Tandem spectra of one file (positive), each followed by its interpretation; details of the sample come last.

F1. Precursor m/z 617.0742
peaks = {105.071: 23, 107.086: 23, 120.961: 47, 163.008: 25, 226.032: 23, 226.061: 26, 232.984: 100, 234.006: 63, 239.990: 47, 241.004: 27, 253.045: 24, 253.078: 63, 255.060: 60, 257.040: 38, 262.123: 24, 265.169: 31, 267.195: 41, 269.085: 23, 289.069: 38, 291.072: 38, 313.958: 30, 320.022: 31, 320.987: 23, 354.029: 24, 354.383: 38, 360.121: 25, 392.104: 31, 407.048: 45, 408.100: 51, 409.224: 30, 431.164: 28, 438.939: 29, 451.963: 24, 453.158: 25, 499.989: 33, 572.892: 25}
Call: Small ions: 107.086 C8H11+, 105.071 C8H9+. Retention time: 2.9 min. CE 15.

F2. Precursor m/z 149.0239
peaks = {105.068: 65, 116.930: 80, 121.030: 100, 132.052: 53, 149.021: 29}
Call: Neutral losses: CO to 121.030. Tentative composition C8H5O3+. May be an in-source fragment. Some main peaks are unassigned, so the spectrum may be mixed. Retention time: 5.0 min. CE 15.

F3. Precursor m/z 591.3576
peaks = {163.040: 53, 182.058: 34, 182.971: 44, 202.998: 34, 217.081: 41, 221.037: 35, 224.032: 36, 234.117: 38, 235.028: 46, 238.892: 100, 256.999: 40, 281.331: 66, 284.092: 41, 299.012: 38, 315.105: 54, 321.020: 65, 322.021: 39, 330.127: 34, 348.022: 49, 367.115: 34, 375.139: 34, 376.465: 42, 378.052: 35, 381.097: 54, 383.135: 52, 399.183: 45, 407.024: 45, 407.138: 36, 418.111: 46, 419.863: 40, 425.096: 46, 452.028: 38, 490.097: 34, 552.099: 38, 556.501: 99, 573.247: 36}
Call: Tentative composition C26H55O14+. Another ion of the same compound would help confirm this. Some main peaks are unassigned, so the spectrum may be mixed. Retention time: 3.0 min. CE 15.

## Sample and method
Instrument: Waters SYNAPT G2-S
